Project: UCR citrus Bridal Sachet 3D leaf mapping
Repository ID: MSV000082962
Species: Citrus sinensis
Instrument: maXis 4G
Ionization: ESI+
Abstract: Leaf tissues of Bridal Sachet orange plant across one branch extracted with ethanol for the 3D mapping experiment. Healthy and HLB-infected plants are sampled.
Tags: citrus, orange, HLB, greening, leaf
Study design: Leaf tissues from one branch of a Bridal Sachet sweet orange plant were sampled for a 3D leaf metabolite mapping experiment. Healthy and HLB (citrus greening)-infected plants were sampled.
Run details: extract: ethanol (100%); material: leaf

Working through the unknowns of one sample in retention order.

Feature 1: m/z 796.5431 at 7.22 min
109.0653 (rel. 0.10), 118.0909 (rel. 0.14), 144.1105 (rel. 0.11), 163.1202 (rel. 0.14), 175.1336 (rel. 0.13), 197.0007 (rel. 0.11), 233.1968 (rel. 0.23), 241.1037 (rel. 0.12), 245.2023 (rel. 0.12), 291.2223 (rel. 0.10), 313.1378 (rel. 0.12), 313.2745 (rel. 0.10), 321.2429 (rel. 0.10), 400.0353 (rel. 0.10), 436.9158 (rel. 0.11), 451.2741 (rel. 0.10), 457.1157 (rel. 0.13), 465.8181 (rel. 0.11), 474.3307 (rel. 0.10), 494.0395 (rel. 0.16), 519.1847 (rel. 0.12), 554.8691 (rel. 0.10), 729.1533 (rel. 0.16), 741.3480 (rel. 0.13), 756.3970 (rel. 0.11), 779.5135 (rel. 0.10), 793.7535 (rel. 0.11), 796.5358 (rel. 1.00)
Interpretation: Composition C40H78NO14+; not identified further. This scan alone may not settle the call.

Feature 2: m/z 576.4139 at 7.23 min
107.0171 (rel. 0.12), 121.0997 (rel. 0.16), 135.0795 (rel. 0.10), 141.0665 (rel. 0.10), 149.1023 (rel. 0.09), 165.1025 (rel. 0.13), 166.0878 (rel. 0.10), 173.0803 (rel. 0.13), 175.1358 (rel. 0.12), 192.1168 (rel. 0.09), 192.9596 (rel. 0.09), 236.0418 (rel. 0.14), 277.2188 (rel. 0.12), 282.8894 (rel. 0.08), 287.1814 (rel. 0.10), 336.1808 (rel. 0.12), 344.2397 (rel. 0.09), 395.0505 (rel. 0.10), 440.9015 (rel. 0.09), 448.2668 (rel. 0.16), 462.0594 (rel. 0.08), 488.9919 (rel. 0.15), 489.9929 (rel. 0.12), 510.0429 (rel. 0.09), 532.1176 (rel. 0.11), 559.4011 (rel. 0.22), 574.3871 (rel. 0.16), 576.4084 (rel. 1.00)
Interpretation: Ion formula probably C30H58NO9+. This scan alone may not settle the call.

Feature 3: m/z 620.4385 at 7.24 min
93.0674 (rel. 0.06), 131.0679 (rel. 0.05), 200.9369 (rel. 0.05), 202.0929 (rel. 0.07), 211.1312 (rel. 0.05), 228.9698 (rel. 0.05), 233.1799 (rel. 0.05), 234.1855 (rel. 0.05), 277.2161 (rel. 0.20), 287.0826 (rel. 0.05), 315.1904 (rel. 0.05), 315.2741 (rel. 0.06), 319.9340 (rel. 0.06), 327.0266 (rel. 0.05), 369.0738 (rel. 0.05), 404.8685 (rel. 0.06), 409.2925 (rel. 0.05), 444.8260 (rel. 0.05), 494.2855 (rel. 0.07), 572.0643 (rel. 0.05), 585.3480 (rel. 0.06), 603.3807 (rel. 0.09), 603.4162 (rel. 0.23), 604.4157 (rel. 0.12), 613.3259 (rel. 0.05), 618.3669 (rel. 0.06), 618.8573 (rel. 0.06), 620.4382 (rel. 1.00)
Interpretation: Ion formula probably C32H62NO10+. This scan alone may not settle the call.

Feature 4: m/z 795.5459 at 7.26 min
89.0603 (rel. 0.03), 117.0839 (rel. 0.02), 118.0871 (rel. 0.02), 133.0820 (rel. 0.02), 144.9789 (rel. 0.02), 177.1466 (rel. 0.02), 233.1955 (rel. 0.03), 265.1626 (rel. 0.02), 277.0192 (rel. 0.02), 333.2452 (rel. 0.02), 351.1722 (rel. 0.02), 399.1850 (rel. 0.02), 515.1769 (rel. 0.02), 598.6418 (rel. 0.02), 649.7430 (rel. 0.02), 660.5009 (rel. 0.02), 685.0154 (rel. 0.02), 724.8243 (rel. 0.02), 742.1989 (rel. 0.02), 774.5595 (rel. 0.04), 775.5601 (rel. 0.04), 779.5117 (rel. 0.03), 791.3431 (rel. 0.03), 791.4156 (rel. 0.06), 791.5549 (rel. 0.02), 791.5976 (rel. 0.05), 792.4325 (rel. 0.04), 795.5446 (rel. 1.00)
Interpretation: By mass alone: 118.0871 C5H12NO2+, 89.0603 C4H9O2+. Formula: undetermined. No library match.

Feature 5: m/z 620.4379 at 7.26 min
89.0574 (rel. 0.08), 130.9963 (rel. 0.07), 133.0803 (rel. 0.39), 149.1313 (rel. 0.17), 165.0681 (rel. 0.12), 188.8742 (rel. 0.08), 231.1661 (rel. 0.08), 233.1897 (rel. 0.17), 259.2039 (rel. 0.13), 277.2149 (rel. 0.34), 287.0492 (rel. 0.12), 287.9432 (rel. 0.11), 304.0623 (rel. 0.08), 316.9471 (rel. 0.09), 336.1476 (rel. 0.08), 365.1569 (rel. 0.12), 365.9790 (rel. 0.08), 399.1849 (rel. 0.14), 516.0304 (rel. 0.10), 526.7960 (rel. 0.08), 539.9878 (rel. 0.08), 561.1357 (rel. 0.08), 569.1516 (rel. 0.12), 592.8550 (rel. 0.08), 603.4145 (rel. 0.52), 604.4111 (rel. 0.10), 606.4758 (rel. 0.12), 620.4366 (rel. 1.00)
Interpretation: Ion formula probably C32H62NO10+.

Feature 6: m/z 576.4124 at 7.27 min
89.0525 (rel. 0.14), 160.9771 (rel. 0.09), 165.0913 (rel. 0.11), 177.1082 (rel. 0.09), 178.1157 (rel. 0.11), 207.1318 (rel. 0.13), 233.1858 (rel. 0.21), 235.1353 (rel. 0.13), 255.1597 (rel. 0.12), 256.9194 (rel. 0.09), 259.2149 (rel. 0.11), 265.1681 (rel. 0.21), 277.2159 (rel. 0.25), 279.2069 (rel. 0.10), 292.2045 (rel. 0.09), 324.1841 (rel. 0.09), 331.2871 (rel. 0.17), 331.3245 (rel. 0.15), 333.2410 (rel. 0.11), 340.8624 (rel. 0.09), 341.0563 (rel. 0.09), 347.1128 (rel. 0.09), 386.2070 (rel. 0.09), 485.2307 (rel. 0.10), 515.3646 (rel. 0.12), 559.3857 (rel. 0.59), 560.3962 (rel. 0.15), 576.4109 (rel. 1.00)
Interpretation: Composition C30H58NO9+; not identified further. This scan alone may not settle the call.

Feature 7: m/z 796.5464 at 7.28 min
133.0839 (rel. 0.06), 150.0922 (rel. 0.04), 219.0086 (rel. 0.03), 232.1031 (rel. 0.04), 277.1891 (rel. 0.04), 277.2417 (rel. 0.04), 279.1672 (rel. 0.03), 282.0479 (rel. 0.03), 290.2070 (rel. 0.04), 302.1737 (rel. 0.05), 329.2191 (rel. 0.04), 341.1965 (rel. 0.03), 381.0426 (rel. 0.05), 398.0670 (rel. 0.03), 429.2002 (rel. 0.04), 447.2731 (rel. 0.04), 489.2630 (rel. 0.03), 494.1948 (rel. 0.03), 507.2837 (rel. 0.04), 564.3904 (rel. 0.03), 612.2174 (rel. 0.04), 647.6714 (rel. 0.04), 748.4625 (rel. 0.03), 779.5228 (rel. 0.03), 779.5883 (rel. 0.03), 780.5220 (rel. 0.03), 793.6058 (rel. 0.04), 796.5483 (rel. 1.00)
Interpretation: Ion formula probably C40H78NO14+. This scan alone may not settle the call.

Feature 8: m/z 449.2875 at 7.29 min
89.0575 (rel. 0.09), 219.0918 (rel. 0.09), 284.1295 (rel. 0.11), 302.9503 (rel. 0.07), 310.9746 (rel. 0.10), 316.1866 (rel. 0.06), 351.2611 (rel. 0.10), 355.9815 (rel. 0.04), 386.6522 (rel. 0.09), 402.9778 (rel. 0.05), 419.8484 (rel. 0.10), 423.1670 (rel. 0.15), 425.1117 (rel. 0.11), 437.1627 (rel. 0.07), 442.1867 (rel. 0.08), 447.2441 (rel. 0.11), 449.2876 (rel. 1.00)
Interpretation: Composition C24H42NaO6+; not identified further. This ion alone may not settle the call.

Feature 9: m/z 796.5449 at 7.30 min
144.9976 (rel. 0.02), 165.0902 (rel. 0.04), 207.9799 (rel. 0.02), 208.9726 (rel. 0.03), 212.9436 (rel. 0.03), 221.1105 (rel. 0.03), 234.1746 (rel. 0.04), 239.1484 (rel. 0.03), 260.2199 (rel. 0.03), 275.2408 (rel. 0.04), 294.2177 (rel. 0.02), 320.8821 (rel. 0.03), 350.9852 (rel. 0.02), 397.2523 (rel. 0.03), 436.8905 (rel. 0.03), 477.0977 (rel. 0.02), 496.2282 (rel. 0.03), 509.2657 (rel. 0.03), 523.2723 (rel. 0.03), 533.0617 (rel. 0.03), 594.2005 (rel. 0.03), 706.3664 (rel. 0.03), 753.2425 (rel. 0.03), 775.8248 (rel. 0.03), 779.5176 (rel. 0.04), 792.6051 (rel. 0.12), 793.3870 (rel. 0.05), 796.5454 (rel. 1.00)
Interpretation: Ion formula probably C40H78NO14+. This scan alone may not settle the call.

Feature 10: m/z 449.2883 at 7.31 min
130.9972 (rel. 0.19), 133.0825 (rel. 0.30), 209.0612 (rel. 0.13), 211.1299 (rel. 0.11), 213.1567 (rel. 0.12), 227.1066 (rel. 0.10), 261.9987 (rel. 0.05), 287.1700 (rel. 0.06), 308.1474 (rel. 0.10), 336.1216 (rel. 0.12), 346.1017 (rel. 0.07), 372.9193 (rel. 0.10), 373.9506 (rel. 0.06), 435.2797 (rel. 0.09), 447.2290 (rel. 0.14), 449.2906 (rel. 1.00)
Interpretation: Composition C24H42NaO6+; not identified further. This ion alone may not settle the call.

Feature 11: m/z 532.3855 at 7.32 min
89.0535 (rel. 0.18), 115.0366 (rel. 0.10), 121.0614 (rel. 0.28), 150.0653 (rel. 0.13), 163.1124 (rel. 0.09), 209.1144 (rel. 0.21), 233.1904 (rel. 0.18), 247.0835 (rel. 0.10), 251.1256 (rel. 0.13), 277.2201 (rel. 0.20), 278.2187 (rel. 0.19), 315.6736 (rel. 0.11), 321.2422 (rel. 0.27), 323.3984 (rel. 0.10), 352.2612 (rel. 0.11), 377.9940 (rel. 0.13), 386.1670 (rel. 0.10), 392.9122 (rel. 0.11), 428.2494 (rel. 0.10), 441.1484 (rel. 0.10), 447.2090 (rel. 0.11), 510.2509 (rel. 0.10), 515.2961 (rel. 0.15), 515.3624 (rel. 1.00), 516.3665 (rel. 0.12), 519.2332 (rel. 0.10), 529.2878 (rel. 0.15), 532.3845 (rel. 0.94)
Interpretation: Composition C28H54NO8+; not identified further. This scan alone may not settle the call.

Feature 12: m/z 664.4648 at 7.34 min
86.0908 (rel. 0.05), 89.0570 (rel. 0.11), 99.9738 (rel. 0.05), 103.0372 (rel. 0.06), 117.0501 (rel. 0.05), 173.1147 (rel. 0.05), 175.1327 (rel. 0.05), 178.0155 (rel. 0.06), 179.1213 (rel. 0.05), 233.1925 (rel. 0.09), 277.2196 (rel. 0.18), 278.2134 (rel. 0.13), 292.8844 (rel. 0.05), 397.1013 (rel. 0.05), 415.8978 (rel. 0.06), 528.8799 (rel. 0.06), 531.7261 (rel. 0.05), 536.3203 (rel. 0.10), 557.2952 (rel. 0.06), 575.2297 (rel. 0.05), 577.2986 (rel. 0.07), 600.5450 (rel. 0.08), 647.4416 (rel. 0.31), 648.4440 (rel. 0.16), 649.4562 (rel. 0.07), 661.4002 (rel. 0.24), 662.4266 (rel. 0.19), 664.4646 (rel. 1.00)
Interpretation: Ion formula probably C34H66NO11+. This scan alone may not settle the call.

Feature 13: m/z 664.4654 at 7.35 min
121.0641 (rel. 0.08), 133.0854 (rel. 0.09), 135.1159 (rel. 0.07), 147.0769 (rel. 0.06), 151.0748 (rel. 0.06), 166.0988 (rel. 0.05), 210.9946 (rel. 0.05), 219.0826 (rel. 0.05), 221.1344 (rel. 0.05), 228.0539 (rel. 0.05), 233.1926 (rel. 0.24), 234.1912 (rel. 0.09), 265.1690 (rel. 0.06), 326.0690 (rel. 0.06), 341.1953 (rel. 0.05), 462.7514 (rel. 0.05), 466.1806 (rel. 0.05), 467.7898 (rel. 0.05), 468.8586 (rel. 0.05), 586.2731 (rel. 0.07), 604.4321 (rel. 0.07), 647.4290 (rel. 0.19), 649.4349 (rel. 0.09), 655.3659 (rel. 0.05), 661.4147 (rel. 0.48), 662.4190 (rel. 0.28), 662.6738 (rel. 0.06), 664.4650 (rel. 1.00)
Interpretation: Ion formula probably C34H66NO11+. This scan alone may not settle the call.

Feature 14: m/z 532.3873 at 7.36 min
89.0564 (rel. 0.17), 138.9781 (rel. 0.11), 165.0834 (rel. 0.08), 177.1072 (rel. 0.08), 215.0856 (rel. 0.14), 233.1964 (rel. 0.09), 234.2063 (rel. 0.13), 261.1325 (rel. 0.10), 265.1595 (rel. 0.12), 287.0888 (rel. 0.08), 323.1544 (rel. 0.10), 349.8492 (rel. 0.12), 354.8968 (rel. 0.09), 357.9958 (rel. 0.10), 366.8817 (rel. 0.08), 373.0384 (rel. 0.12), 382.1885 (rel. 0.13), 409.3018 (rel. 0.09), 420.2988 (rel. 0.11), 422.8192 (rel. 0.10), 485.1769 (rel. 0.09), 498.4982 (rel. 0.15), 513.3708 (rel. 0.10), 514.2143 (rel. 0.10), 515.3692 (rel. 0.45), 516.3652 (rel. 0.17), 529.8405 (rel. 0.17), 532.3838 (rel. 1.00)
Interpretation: Composition C28H54NO8+; not identified further. This scan alone may not settle the call.

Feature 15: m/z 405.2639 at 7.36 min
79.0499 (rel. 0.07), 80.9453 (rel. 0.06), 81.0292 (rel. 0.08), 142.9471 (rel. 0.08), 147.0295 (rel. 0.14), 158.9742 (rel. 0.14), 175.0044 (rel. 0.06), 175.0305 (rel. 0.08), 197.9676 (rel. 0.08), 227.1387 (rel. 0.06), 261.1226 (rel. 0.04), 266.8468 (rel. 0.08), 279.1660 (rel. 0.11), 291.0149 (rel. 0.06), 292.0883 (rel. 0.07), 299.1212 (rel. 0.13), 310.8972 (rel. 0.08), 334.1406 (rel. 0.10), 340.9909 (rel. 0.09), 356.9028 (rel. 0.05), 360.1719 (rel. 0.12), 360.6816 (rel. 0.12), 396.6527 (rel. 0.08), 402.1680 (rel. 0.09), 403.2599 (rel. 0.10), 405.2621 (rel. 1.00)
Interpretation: Ion formula probably C22H38NaO5+. This ion alone may not settle the call.
